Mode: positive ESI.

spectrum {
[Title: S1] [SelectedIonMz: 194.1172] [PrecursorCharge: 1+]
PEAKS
    58.066 22 C3H8N+
    71.029 5
    93.014 4
    107.050 12 C7H7O+
    116.910 4
    133.064 4 C9H9O+
    135.044 77 C8H7O2+
    148.112 6 C10H14N+
    149.060 5 C9H9O2+
    176.107 7 C11H14NO+
    194.117 100 precursor
}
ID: Tentatively (4-carboxyphenyl)methyl-trimethylazanium, C[N+](C)(C)Cc1ccc(C(=O)O)cc1 (C11H16NO2, [M]+). Confidence 0.56. Retention time: 393 s. CE 40.
Candidates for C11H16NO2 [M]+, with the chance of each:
- (4-carboxyphenyl)methyl-trimethylazanium, C[N+](C)(C)Cc1ccc(C(=O)O)cc1, p=56%
- (3-carboxyphenyl)methyl-trimethylazanium, C[N+](C)(C)Cc1cccc(C(=O)O)c1, p=6%
- not listed, p=38%

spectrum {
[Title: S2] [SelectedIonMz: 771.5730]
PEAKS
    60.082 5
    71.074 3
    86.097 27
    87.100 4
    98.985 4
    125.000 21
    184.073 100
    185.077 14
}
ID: Tentative composition C43H81NO8P+. Retention time: 398 s. CE 40.

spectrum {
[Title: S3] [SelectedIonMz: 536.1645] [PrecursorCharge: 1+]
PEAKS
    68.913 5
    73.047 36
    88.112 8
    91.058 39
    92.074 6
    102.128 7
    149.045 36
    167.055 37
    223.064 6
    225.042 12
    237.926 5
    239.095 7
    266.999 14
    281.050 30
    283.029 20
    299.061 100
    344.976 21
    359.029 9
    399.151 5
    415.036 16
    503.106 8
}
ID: Fragments with one fitting formula: 102.128 C6H16N+, 88.112 C5H14N+. Formula: undetermined. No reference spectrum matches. Retention time: 401 s. CE 40.

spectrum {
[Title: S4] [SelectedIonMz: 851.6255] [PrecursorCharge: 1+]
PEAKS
    67.055 11 C5H7+
    69.071 3
    71.086 4 C5H11+
    79.055 9 C6H7+
    81.071 9 C6H9+
    88.113 62 C5H14N+
    91.055 15 C7H7+
    93.070 7 C7H9+
    95.086 8 C7H11+
    102.055 3
    105.070 5 C8H9+
    117.070 4 C9H9+
    119.086 4 C9H11+
    131.086 5 C10H11+
    184.073 10 C5H15NO4P+
    623.503 100
    652.538 6
}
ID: A weak lead: PC 40:6, C48H84NO8P, [M+NH4]+. Another ion of the same compound would help confirm this. Confidence 0.55. Retention time: 405 s. CE 40.

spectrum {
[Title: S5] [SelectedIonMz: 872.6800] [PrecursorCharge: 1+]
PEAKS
    71.086 7 C5H11+
    81.070 3
    95.086 4
    283.263 100 C18H35O2+
    291.231 4 C19H31O2+
    535.786 3
    872.669 9
}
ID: [M+NH4]+ of C49H90O11; probably CCCCCCCCCCCCCCCC(=O)OCCOCCOCCOCCOCCOCCOCCOCCOCCOc1ccc(CCCCCCCCC)cc1 or a near isomer. Confidence 0.73. Retention time: 408 s. CE 40.
Candidates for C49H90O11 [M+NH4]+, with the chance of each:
- CCCCCCCCCCCCCCCC(=O)OCCOCCOCCOCCOCCOCCOCCOCCOCCOc1ccc(CCCCCCCCC)cc1, p=73%
- not listed, p=27%

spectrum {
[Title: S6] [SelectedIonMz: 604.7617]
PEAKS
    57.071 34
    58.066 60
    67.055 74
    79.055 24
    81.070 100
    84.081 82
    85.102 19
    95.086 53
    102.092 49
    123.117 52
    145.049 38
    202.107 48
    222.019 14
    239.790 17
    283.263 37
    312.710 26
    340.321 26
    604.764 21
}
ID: Fragments with one fitting formula: 123.117 C9H15+, 95.086 C7H11+, 85.102 C6H13+, 84.081 C5H10N+, 81.070 C6H9+, 79.055 C6H7+, 67.055 C5H7+, 58.066 C3H8N+, 57.071 C4H9+. Often a marker: 84.081 (lysine or pipecolate immonium); isomers are possible. Formula: undetermined. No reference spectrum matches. Retention time: 412 s. CE 40.

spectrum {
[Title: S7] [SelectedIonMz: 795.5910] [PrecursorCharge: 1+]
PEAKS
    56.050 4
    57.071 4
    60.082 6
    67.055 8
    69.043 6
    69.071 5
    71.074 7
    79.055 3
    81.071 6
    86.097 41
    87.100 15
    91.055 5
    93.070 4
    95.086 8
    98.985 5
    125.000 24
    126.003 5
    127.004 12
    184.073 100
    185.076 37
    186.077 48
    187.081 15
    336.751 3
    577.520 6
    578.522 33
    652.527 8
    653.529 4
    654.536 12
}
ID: Fragments with one fitting formula: 95.086 C7H11+, 91.055 C7H7+, 86.097 C5H12N+, 81.071 C6H9+, 69.071 C5H9+, 67.055 C5H7+, 60.082 C3H10N+. Formula: undetermined. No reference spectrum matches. Retention time: 424 s. CE 40.

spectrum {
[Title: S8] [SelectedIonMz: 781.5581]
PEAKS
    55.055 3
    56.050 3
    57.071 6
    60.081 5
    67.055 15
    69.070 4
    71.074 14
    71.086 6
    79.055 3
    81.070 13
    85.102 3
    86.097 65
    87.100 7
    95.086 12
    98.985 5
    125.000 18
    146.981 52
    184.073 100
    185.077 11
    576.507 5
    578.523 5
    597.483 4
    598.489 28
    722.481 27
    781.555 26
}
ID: Fragments with one fitting formula: 95.086 C7H11+, 86.097 C5H12N+, 81.070 C6H9+, 71.086 C5H11+, 67.055 C5H7+, 57.071 C4H9+. Formula: undetermined. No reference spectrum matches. Retention time: 426 s. CE 40.

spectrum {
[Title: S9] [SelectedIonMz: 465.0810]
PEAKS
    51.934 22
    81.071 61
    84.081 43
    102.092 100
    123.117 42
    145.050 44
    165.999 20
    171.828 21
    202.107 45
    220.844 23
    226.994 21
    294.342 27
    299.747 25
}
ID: Fragments with one fitting formula: 123.117 C9H15+, 84.081 C5H10N+, 81.071 C6H9+. Often a marker: 84.081 (lysine or pipecolate immonium); isomers are possible. Formula: undetermined. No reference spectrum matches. Retention time: 428 s. CE 40.

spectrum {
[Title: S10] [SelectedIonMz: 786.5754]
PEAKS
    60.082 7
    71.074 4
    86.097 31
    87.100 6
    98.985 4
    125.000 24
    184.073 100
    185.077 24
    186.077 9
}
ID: Fragments with one fitting formula: 86.097 C5H12N+, 60.082 C3H10N+. Formula: undetermined. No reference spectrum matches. The spectrum may be mixed. Retention time: 441 s. CE 40.

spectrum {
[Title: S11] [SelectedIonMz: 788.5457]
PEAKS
    55.055 11 C4H7+
    57.071 17 C4H9+
    67.055 34 C5H7+
    69.071 11 C5H9+
    71.086 11 C5H11+
    79.055 12 C6H7+
    81.071 35 C6H9+
    83.086 8 C6H11+
    85.102 6 C6H13+
    86.097 17 C5H12N+
    91.055 14 C7H7+
    93.071 11 C7H9+
    95.086 31 C7H11+
    97.101 5 C7H13+
    98.984 5 H4O4P+
    105.070 6 C8H9+
    107.086 6 C8H11+
    109.102 12 C8H13+
    120.966 23
    121.101 5 C9H13+
    125.000 12 C2H6O4P+
    164.008 27
    184.073 48 C5H15NO4P+
    185.077 13
    186.077 15
    603.534 100 C39H71O4+
    647.500 25 C36H72O7P+
    745.474 10
}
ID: C42H79NO10P+; most likely C42H78NO10P as [M+H]+. No structure assigned. Class: Glycerophospholipids. Confidence 0.95. The spectrum may be mixed. Retention time: 453 s. CE 40.

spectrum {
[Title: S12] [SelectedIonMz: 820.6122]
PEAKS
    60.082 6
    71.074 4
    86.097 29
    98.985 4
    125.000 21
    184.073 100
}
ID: Probably PC O-40:7, C48H84NO7P, as [M+H]+. The selected precursor is its M+2 isotope peak. Confidence 0.72. The spectrum may be mixed. Retention time: 454 s. CE 40.

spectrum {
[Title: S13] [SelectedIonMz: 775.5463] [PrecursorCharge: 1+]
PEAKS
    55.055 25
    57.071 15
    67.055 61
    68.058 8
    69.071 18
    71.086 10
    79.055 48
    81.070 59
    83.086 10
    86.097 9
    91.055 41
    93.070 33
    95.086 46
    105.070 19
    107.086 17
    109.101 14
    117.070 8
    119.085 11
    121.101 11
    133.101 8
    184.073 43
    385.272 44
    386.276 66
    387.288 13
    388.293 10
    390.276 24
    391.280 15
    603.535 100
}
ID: Fragments with one fitting formula: 133.101 C10H13+, 121.101 C9H13+, 119.085 C9H11+, 117.070 C9H9+, 109.101 C8H13+, 107.086 C8H11+, 105.070 C8H9+, 95.086 C7H11+, 93.070 C7H9+, 91.055 C7H7+, 86.097 C5H12N+, 83.086 C6H11+, 81.070 C6H9+, 79.055 C6H7+, 71.086 C5H11+, 69.071 C5H9+, 67.055 C5H7+, 57.071 C4H9+, 55.055 C4H7+. Often a marker: 91.055 (benzyl or tropylium); isomers are possible. Formula: undetermined. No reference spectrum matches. Retention time: 462 s. CE 40.

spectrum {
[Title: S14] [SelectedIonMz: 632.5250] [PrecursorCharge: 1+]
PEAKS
    55.055 33 C4H7+
    57.034 11 C3H5O+
    67.055 83 C5H7+
    69.071 28 C5H9+
    69.084 17
    79.055 49 C6H7+
    81.070 78 C6H9+
    83.086 17 C6H11+
    88.112 12
    91.055 18 C7H7+
    93.070 39 C7H9+
    95.086 72 C7H11+
    97.102 12 C7H13+
    105.070 16 C8H9+
    107.086 23 C8H11+
    108.012 9
    109.101 27 C8H13+
    119.086 19 C9H11+
    121.101 18 C9H13+
    123.117 9 C9H15+
    133.101 16 C10H13+
    159.117 12 C12H15+
    261.220 14
    335.257 80
    337.272 100
    402.841 9
    597.486 24 C39H65O4+
    615.497 11 C39H67O5+
}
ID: Ion formula C39H70NO5+; adduct and structure open. Class: Glycerolipids. Confidence 1.00. Retention time: 490 s. CE 40.

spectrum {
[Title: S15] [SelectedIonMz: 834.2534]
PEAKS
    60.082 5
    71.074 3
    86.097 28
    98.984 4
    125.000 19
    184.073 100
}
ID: Fragments with one fitting formula: 86.097 C5H12N+, 60.082 C3H10N+. Formula: undetermined. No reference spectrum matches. The spectrum may be mixed. Retention time: 502 s. CE 40.

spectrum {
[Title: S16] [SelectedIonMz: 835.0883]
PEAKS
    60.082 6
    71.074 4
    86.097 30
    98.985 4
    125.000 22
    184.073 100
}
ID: Fragments with one fitting formula: 86.097 C5H12N+, 60.082 C3H10N+. Formula: undetermined. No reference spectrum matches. The spectrum may be mixed. Retention time: 504 s. CE 40.

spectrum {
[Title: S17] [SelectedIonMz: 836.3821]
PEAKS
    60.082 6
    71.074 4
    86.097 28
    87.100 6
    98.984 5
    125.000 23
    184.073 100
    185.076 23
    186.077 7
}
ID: Fragments with one fitting formula: 86.097 C5H12N+, 60.082 C3H10N+. Formula: undetermined. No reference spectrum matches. The spectrum may be mixed. Retention time: 506 s. CE 40.

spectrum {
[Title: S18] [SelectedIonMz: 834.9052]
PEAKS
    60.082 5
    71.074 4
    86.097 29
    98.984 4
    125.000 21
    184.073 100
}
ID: Fragments with one fitting formula: 86.097 C5H12N+, 60.082 C3H10N+. Formula: undetermined. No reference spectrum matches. The spectrum may be mixed. Retention time: 506 s. CE 40.

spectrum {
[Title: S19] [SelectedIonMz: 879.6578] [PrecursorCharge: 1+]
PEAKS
    67.055 7 C5H7+
    71.086 5 C5H11+
    79.055 8 C6H7+
    81.070 7 C6H9+
    86.097 3
    88.113 59 C5H14N+
    91.055 11 C7H7+
    93.070 4 C7H9+
    95.086 7 C7H11+
    105.070 5 C8H9+
    117.070 4
    131.086 3
    184.073 10 C5H15NO4P+
    651.534 100
}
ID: Tentative composition C50H92N2O8P+. Another ion of the same compound would help confirm this. Confidence 0.81. Retention time: 537 s. CE 40.

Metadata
Sample origin: Mus musculus
Acquired on: Thermo Q Exactive Plus Orbitrap
Study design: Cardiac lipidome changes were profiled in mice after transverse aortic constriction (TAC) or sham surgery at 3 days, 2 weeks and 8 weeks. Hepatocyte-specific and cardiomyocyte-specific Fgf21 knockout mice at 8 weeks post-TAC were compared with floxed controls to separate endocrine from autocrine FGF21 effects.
Treatment: sham surgery (control)
Genotype: Fgf21 floxed control (wild type)
Method: positive ion mode, reversed phase C18
Time: 2 weeks post-surgery
Material: heart
Title: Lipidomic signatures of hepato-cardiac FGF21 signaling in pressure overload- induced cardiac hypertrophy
